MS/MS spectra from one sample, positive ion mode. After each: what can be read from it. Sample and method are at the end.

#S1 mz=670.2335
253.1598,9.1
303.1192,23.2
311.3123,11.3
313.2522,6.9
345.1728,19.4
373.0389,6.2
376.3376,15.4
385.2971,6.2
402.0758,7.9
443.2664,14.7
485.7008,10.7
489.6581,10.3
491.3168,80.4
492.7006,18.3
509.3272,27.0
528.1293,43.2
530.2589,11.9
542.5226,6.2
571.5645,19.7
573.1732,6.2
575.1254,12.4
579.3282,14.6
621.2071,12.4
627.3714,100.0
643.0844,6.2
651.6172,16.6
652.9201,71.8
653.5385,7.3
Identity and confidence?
The ion is C30H40NO16+. Another ion of the same compound would help confirm this. Much of the strong signal is not assigned to this ion. RT = 36.8 min CE 35.

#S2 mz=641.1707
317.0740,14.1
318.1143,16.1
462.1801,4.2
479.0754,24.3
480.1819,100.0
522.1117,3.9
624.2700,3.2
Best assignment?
Best ion formula, uncertain: C28H33O17+. This scan alone may not settle the call. RT = 36.8 min CE 35.

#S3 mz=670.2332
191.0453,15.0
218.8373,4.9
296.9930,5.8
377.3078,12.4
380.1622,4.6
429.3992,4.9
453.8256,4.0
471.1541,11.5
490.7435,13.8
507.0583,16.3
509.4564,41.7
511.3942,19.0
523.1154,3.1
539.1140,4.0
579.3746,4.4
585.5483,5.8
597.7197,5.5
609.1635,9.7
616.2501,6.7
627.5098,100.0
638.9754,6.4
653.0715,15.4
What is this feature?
The ion is C30H40NO16+. Another ion of the same compound would help confirm this. Much of the strong signal is not assigned to this ion. RT = 36.8 min CE 35.

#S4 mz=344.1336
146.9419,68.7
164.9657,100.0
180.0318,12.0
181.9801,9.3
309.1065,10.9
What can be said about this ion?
The ion is C15H22NO8+. This scan alone may not settle the call. RT = 37.2 min CE 35.
Peak assignments: 164.9657 = C3HO8+ loss of C12H21N
Possible structures for C15H18O8 [M+NH4]+ (probability): Coumaroyl Hexoside, O=C(C=Cc1ccc(O)cc1)OC1OC(CO)C(O)C(O)C1O 0.16; O=C(O)C=Cc1ccc(OC2OC(CO)C(O)C(O)C2O)cc1 0.10; O=C(C=Cc1ccc(O)cc1)OCC1OC(O)C(O)C(O)C1O 0.03; something else 0.71

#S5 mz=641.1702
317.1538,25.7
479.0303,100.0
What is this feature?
Best ion formula, uncertain: C28H33O17+. This scan alone may not settle the call. RT = 37.2 min CE 35.
Peak assignments: 317.1538 = C22H21O2+; 479.0303 = C16H15O17+ loss of C12H18
Possible structures for C28H33O17 [M]+ (probability): Petunidin 3,5-O-diglucoside, COc1cc(-c2[o+]c3cc(O)cc(OC4OC(CO)C(O)C(O)C4O)c3cc2OC2OC(CO)C(O)C(O)C2O)cc(O)c1O 0.24; COc1cc(-c2[o+]c3cc(OC4OC(CO)C(O)C(O)C4O)cc(O)c3cc2OC2OC(CO)C(O)C(O)C2O)cc(O)c1O 0.03; something else 0.73

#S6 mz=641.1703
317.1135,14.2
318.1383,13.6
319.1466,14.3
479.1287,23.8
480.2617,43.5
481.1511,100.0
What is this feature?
The ion is C28H33O17+. This scan alone may not settle the call. RT = 37.1 min CE 35.

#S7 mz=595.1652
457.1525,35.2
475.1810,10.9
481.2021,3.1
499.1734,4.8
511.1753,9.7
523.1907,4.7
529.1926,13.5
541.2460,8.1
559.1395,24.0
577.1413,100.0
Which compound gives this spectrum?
Best ion formula, uncertain: C27H31O15+. Much of the strong signal is not assigned to this ion. RT = 37.3 min CE 35.

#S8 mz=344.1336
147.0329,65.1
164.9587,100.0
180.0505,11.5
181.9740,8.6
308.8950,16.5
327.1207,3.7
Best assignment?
The ion is C15H22NO8+. This scan alone may not settle the call. Much of the strong signal is not assigned to this ion. RT = 37.2 min CE 35.

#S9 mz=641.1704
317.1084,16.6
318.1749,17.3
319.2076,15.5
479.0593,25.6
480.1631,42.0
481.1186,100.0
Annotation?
Isorhamnetin-3,7-di-O-glucoside, COc1cc(-c2oc3cc(OC4OC(CO)C(O)C(O)C4O)cc(O)c3c(=O)c2OC2OC(CO)C(O)C(O)C2O)ccc1O or a close isomer (C28H32O17, [M+H]+). Likely class: Flavonoids. This scan alone may not settle the call. RT = 37.1 min CE 35.
Peak assignments: 317.1084 = C10H21O11+; 480.1631 = C23H28O11+•; 481.1186 = C18H25O15+ loss of C10H8O2

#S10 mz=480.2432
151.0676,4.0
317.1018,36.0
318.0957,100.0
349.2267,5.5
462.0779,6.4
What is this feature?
Tentative formulas, best first: C17H44N3O6P2S+ (74% of fragment height). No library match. RT = 37.2 min CE 35.

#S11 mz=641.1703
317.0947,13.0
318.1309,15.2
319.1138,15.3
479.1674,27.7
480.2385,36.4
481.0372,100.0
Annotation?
Best ion formula, uncertain: C28H33O17+. This scan alone may not settle the call. Much of the strong signal is not assigned to this ion. RT = 37.1 min CE 35.

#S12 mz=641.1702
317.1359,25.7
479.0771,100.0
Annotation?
The ion is C28H33O17+. This scan alone may not settle the call. Much of the strong signal is not assigned to this ion. RT = 37.2 min CE 35.

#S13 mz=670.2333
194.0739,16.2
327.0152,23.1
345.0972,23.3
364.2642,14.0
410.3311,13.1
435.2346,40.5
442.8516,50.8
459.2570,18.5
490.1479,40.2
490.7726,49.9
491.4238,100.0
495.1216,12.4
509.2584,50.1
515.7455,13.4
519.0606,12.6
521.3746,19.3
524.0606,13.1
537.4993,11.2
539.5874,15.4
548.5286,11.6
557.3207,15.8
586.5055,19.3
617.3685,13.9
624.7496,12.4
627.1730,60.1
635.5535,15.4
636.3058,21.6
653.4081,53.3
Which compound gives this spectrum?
Best ion formula, uncertain: C30H40NO16+. Much of the strong signal is not assigned to this ion. RT = 36.8 min CE 35.

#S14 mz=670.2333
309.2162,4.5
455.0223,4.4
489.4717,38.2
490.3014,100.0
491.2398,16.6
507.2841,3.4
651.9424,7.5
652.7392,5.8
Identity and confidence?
The ion is C30H40NO16+. Another ion of the same compound would help confirm this. Much of the strong signal is not assigned to this ion. RT = 36.7 min CE 35.

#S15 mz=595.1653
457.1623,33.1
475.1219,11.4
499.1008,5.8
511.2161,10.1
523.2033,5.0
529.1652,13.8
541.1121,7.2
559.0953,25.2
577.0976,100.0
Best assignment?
Best ion formula, uncertain: C27H31O15+. This scan alone may not settle the call. Much of the strong signal is not assigned to this ion. RT = 37.2 min CE 35.

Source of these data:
Listed for the study as a whole: Petroselinum crispum, blank sample
Mass spectrometer: LTQ-FT (Thermo Fisher Scientific)
Run details: cultivar: Paramount; treatment: greenhouse grown, 34S labeled; tissue: shoot
Study: LC-MS analysis of parsley
Repository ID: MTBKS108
